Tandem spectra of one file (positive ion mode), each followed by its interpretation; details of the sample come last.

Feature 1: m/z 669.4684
Dominant, > 60 %: [669.4678 [C39H66NaO7+ (precursor)]]
Major, 25–60 %: [317.2077 [C18H30NaO3+]]
Minor, 5–25 %: [373.2335 [C21H34NaO4+]]
Trace, ≤ 5 %: [81.0697 [C6H9+],375.2493 [C21H36NaO4+],95.0853 [C7H11+],318.2106,109.1010 [C8H13+],93.0695 [C7H9+],69.0698 [C5H9+],67.0541 [C5H7+],72.0806,319.2238 [C18H32NaO3+],121.1011,107.0854 [C8H11+],135.1165 [C10H15+],60.0445,86.0962,374.2368,57.0700 [C4H9+],282.2786,83.0854 [C6H11+],311.2936 [C20H39O2+],253.1537,173.1321,149.1322,59.0605,179.1427]
Annotation: Best ion formula, uncertain: C39H66NaO7+. Retention 9.0 min.

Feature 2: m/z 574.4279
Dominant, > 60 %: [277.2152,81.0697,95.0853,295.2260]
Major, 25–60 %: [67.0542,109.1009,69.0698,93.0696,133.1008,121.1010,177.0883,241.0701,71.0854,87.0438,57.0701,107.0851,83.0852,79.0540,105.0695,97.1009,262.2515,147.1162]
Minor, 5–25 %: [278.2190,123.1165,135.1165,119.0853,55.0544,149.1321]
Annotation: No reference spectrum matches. Tentative formulas, best first: C31H60NO8+ 0.17. Low-mass fragments fit 149.1321 C11H17+, 147.1162 C11H15+, 135.1165 C10H15+, 133.1008 C10H13+, 123.1165 C9H15+, 119.0853 C9H11+, 109.1009 C8H13+, 107.0851 C8H11+, 105.0695 C8H9+, 97.1009 C7H13+, 95.0853 C7H11+, 93.0696 C7H9+, 87.0438 C4H7O2+, 83.0852 C6H11+, 81.0697 C6H9+, 79.0540 C6H7+, 71.0854 C5H11+, 69.0698 C5H9+, 67.0542 C5H7+, 57.0701 C4H9+, 55.0544 C4H7+. Retention 9.0 min.

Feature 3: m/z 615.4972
Dominant, > 60 %: [337.2346,81.0697 [C6H9+],95.0853 [C7H11+],67.0542 [C5H7+]]
Major, 25–60 %: [109.1009 [C8H13+],107.0853 [C8H11+],121.1008,93.0696 [C7H9+],69.0698 [C5H9+],335.2571 [C21H35O3+],83.0853 [C6H11+],119.0852 [C9H11+]]
Minor, 5–25 %: [135.1166 [C10H15+],123.1165 [C9H15+],261.2203 [C18H29O+],147.1164 [C11H15+],79.0541 [C6H7+],149.1321 [C11H17+],133.1009 [C10H13+],337.2727 [C21H37O3+],91.0539 [C7H7+],105.0697 [C8H9+],97.1009 [C7H13+],55.0544 [C4H7+],159.1163 [C12H15+],161.1321 [C12H17+],173.1319 [C13H17+],145.1008 [C11H13+]]
Annotation: Ion formula C39H67O5+; adduct and structure open. Retention 9.0 min.

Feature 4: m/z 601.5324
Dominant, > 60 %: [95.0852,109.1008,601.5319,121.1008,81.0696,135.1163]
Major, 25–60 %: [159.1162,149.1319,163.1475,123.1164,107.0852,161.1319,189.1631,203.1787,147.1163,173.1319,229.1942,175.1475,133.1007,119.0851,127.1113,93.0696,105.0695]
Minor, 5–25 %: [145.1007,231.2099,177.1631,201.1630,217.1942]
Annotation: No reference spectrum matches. Tentative formulas, best first: C43H69O+ 0.88. If right, neutral C43H68O, [M+H]+. Under C43H69O+: assigned ions: 231.2099 C17H27+, 229.1942 C17H25+, 217.1942 C16H25+, 203.1787 C15H23+, 201.1630 C15H21+, 189.1631 C14H21+, 177.1631 C13H21+, 175.1475 C13H19+, 173.1319 C13H17+, 163.1475 C12H19+, 161.1319 C12H17+, 159.1162 C12H15+, 149.1319 C11H17+, 147.1163 C11H15+, 145.1007 C11H13+, 135.1163 C10H15+, 133.1007 C10H13+, 127.1113 C8H15O+, 123.1164 C9H15+, 119.0851 C9H11+, 109.1008 C8H13+, 107.0852 C8H11+, 105.0695 C8H9+, 95.0852 C7H11+, 93.0696 C7H9+, 81.0696 C6H9+. Retention 9.0 min.

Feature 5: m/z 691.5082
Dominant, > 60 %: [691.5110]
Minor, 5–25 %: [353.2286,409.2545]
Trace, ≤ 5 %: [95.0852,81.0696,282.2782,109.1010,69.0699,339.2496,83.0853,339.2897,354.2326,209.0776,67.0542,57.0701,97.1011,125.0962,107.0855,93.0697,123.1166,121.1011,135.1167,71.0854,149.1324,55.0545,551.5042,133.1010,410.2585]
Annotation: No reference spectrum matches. Tentative formulas, best first: C36H71N2O10+ 0.33; C39H72NaO8+ 0.10. Low-mass fragments fit 149.1324 C11H17+, 135.1167 C10H15+, 133.1010 C10H13+, 125.0962 C8H13O+, 123.1166 C9H15+, 109.1010 C8H13+, 107.0855 C8H11+, 97.1011 C7H13+, 95.0852 C7H11+, 93.0697 C7H9+, 83.0853 C6H11+, 81.0696 C6H9+, 71.0854 C5H11+, 69.0699 C5H9+, 67.0542 C5H7+, 57.0701 C4H9+, 55.0545 C4H7+. Retention 9.0 min.

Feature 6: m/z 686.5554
Dominant, > 60 %: [339.2881 [C21H39O3+]]
Major, 25–60 %: [493.3873,533.4182,229.1427 [C12H21O4+],109.1009 [C8H13+],59.0492 [C3H7O+],81.0697 [C6H9+],95.0853 [C7H11+],67.0542 [C5H7+],69.0698 [C5H9+]]
Minor, 5–25 %: [227.1270 [C12H19O4+],83.0853 [C6H11+],269.1740 [C15H25O4+],135.1165 [C10H15+],121.1008,107.0853 [C8H11+],97.1010 [C7H13+],173.1170 [C9H17O3+],277.2153 [C18H29O2+],149.1321 [C11H17+],93.0697 [C7H9+],57.0336 [C3H5O+],340.2912,615.4974 [C39H67O5+ (loss of H9NO3)],117.0906 [C6H13O2+],633.5059 [C39H69O6+ (loss of 2 H2O + NH3)],351.2518 [C21H35O4+],494.3910]
Annotation: Best ion formula, uncertain: C39H76NO8+. Retention 9.0 min.

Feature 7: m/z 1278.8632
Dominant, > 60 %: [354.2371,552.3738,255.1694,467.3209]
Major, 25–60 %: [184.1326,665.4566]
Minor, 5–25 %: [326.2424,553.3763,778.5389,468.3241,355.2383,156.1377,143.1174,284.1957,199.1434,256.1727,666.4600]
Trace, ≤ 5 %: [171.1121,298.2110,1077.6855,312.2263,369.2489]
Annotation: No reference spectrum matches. Formula: undetermined. Low-mass fragments fit 156.1377 C9H18NO+, 143.1174 C7H15N2O+. Retention 9.0 min.

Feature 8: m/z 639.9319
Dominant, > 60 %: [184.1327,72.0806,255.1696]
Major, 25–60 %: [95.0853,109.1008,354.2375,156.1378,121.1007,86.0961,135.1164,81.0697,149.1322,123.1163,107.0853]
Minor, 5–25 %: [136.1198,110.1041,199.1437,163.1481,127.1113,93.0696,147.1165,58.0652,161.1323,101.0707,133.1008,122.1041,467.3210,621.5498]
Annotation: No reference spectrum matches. Formula: undetermined. Low-mass fragments fit 163.1481 C12H19+, 161.1323 C12H17+, 156.1378 C9H18NO+, 149.1322 C11H17+, 147.1165 C11H15+, 135.1164 C10H15+, 133.1008 C10H13+, 127.1113 C8H15O+, 123.1163 C9H15+, 109.1008 C8H13+, 107.0853 C8H11+, 101.0707 C4H9N2O+, 95.0853 C7H11+, 93.0696 C7H9+, 86.0961 C5H12N+, 81.0697 C6H9+, 72.0806 C4H10N+, 58.0652 C3H8N+. Retention 9.1 min.

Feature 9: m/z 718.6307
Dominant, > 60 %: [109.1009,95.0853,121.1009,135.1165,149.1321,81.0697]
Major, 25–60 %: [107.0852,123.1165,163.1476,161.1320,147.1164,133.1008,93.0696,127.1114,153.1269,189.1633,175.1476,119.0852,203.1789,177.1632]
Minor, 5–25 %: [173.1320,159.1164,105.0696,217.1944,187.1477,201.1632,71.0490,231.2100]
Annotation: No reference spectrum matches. Tentative formulas, best first: C45H84NO5+ 0.81. If right, neutral C45H80O5, [M+NH4]+. Under C45H84NO5+: fragments: 231.2100 C17H27+, 217.1944 C16H25+, 203.1789 C15H23+, 201.1632 C15H21+, 189.1633 C14H21+, 187.1477 C14H19+, 177.1632 C13H21+, 175.1476 C13H19+, 173.1320 C13H17+, 163.1476 C12H19+, 161.1320 C12H17+, 159.1164 C12H15+, 153.1269 C10H17O+, 149.1321 C11H17+, 147.1164 C11H15+, 135.1165 C10H15+, 133.1008 C10H13+, 127.1114 C8H15O+, 123.1165 C9H15+, 119.0852 C9H11+, 109.1009 C8H13+, 107.0852 C8H11+, 105.0696 C8H9+, 95.0853 C7H11+, 93.0696 C7H9+, 81.0697 C6H9+, 71.0490 C4H7O+. Retention 9.1 min.

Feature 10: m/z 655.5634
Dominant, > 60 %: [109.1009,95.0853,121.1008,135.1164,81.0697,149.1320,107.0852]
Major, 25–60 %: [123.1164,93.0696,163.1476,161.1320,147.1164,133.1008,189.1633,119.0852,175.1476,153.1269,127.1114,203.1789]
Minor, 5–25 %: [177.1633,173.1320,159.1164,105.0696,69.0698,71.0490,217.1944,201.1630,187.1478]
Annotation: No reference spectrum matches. Tentative formulas, best first: C43H75O4+ 0.82. If right, neutral C43H74O4, [M+H]+. Under C43H75O4+: main product ions: 217.1944 C16H25+, 203.1789 C15H23+, 201.1630 C15H21+, 189.1633 C14H21+, 187.1478 C14H19+, 177.1633 C13H21+, 175.1476 C13H19+, 173.1320 C13H17+, 163.1476 C12H19+, 161.1320 C12H17+, 159.1164 C12H15+, 153.1269 C10H17O+, 149.1320 C11H17+, 147.1164 C11H15+, 135.1164 C10H15+, 133.1008 C10H13+, 127.1114 C8H15O+, 123.1164 C9H15+, 119.0852 C9H11+, 109.1009 C8H13+, 107.0852 C8H11+, 105.0696 C8H9+, 95.0853 C7H11+, 93.0696 C7H9+, 81.0697 C6H9+, 71.0490 C4H7O+, 69.0698 C5H9+. Retention 9.1 min.

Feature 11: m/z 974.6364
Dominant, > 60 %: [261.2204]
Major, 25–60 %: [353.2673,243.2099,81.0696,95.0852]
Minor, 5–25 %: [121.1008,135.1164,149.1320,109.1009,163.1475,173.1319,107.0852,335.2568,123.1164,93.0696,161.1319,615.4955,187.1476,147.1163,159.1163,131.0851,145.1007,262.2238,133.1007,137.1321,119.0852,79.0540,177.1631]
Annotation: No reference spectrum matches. Formula: undetermined. Low-mass fragments fit 173.1319 C13H17+, 163.1475 C12H19+, 161.1319 C12H17+, 159.1163 C12H15+, 149.1320 C11H17+, 147.1163 C11H15+, 145.1007 C11H13+, 137.1321 C10H17+, 135.1164 C10H15+, 133.1007 C10H13+, 131.0851 C10H11+, 123.1164 C9H15+, 119.0852 C9H11+, 109.1009 C8H13+, 107.0852 C8H11+, 95.0852 C7H11+, 93.0696 C7H9+, 81.0696 C6H9+, 79.0540 C6H7+. Retention 9.1 min.

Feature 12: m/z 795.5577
Dominant, > 60 %: [337.2727,81.0697 [C6H9+],184.0729,95.0853 [C7H11+],335.2570,67.0542 [C5H7+]]
Major, 25–60 %: [261.2206 [C18H29O+],236.1486 [C10H22NO5+],109.1009 [C8H13+],121.1009,93.0696 [C7H9+],123.1164 [C9H15+],615.4965,135.1164 [C10H15+],107.0853 [C8H11+],69.0697 [C5H9+],149.1322 [C11H17+]]
Minor, 5–25 %: [243.2104 [C18H27+],83.0854 [C6H11+],163.1476 [C12H19+],133.1007 [C10H13+],161.1319 [C12H17+],119.0851 [C9H11+],147.1163 [C11H15+],173.1320 [C13H17+],79.0541 [C6H7+],159.1165 [C12H15+],597.4848]
Annotation: Best ion formula, uncertain: C42H81N2NaO8P+. Another ion of the same compound would help confirm this. Retention 9.1 min.

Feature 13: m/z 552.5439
Dominant, > 60 %: [170.1534 [C10H20NO+],552.5457 [C34H70N3O2+ (precursor)]]
Minor, 5–25 %: [366.3713 [C24H48NO+ (loss of C10H22N2O)],184.1690 [C11H22NO+],171.1569]
Trace, ≤ 5 %: [72.0807 [C4H10N+],113.0957,57.0700,252.1218,71.0854,95.0852,85.1008,535.5216,534.5317,81.0697,241.2270]
Annotation: Ion C34H70N3O2+, likely [M+H]+ of C34H69N3O2; structure open. Retention 9.1 min.
Candidates for C34H69N3O2 [M+H]+, with the chance of each: CCCCCCCCCCCCCCCCCCCC(=O)NCCCCNCCCNC(=O)CCCCCC (in silico), p=0.12; something else, p=0.88

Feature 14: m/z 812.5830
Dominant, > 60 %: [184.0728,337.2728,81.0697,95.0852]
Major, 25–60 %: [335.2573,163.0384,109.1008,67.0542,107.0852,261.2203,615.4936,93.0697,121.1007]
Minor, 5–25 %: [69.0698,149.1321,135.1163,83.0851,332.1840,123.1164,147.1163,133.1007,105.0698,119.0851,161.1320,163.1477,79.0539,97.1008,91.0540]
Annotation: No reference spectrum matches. Formula: undetermined. Low-mass fragments fit 163.1477 C12H19+, 161.1320 C12H17+, 149.1321 C11H17+, 147.1163 C11H15+, 135.1163 C10H15+, 133.1007 C10H13+, 123.1164 C9H15+, 119.0851 C9H11+, 109.1008 C8H13+, 107.0852 C8H11+, 105.0698 C8H9+, 97.1008 C7H13+, 95.0852 C7H11+, 93.0697 C7H9+, 91.0540 C7H7+, 83.0851 C6H11+, 81.0697 C6H9+, 79.0539 C6H7+, 69.0698 C5H9+, 67.0542 C5H7+. Retention 9.1 min.

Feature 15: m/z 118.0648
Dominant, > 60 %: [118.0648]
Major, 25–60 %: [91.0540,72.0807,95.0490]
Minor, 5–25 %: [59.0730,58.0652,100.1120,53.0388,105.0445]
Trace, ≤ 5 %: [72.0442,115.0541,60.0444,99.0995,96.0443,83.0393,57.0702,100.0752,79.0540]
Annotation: Best ion formula, uncertain: C8H8N+. A better scan would help confirm this. Retention 9.1 min.

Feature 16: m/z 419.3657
Dominant, > 60 %: [419.3657 [C31H47+ (precursor)]]
Minor, 5–25 %: [215.1787 [C16H23+],121.1008,203.1788 [C15H23+],95.0852 [C7H11+],147.1163 [C11H15+],123.1164 [C9H15+],107.0852 [C8H11+],109.1009 [C8H13+],229.1943 [C17H25+ (loss of C14H22)],135.1164 [C10H15+],133.1008 [C10H13+],255.2099 [C19H27+ (loss of C12H20)],161.1319 [C12H17+],217.1944 [C16H25+],81.0696 [C6H9+],119.0852 [C9H11+],163.1476 [C12H19+],159.1163 [C12H15+],149.1320 [C11H17+],145.1008 [C11H13+],349.2875 [C26H37+ (loss of C5H10)],69.0698 [C5H9+],83.0853 [C6H11+],213.1630 [C16H21+],201.1631 [C15H21+],323.2718 [C24H35+ (loss of C7H12)],173.1319 [C13H17+]]
Annotation: Best ion formula, uncertain: C31H47+. Retention 9.1 min.

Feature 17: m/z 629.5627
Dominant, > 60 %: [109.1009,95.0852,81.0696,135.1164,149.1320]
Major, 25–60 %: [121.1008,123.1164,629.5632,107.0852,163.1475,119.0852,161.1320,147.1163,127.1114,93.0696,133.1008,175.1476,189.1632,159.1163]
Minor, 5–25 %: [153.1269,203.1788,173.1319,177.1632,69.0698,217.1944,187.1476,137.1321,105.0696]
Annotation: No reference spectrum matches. Tentative formulas, best first: C45H73O+ 0.84. If right, neutral C45H72O, [M+H]+. Under C45H73O+: fragments: 217.1944 C16H25+, 203.1788 C15H23+, 189.1632 C14H21+, 187.1476 C14H19+, 177.1632 C13H21+, 175.1476 C13H19+, 173.1319 C13H17+, 163.1475 C12H19+, 161.1320 C12H17+, 159.1163 C12H15+, 153.1269 C10H17O+, 149.1320 C11H17+, 147.1163 C11H15+, 137.1321 C10H17+, 135.1164 C10H15+, 133.1008 C10H13+, 127.1114 C8H15O+, 123.1164 C9H15+, 119.0852 C9H11+, 109.1009 C8H13+, 107.0852 C8H11+, 105.0696 C8H9+, 95.0852 C7H11+, 93.0696 C7H9+, 81.0696 C6H9+, 69.0698 C5H9+. Retention 9.2 min.

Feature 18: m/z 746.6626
Dominant, > 60 %: [109.1009 [C8H13+],95.0853 [C7H11+],81.0697 [C6H9+],135.1164 [C10H15+],121.1008]
Major, 25–60 %: [149.1321 [C11H17+],107.0852 [C8H11+],123.1164 [C9H15+],163.1476 [C12H19+],93.0697 [C7H9+],147.1164 [C11H15+],161.1320 [C12H17+],133.1008 [C10H13+],127.1114 [C8H15O+],119.0852 [C9H11+],175.1476 [C13H19+],189.1633 [C14H21+]]
Minor, 5–25 %: [153.1269 [C10H17O+],203.1789 [C15H23+],177.1633 [C13H21+],159.1163 [C12H15+],105.0696 [C8H9+],69.0698 [C5H9+],173.1320 [C13H17+],217.1945 [C16H25+],629.5627 [C45H73O+ (loss of C2H15NO4)],67.0542 [C5H7+],137.1321 [C10H17+]]
Annotation: Ion C47H88NO5+, likely [M+NH4]+ of C47H84O5; structure open. Retention 9.2 min.

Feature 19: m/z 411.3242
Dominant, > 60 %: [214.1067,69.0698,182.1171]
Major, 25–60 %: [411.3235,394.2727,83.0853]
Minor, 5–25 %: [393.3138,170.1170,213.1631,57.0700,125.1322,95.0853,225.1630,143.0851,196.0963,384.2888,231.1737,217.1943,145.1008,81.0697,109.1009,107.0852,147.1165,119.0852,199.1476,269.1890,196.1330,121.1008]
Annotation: Ion formula C28H43O2+; adduct and structure open. A better scan would help confirm this. Retention 9.2 min.

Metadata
Species: Alternaria
Acquired on: Q Exactive
Run details: method: C18 reverse phase, positive ESI, Q Exactive; extract: ethyl acetate; material: fungal culture extract; time: 3 weeks
Study: Chemical and Genetic Fungal Diversity
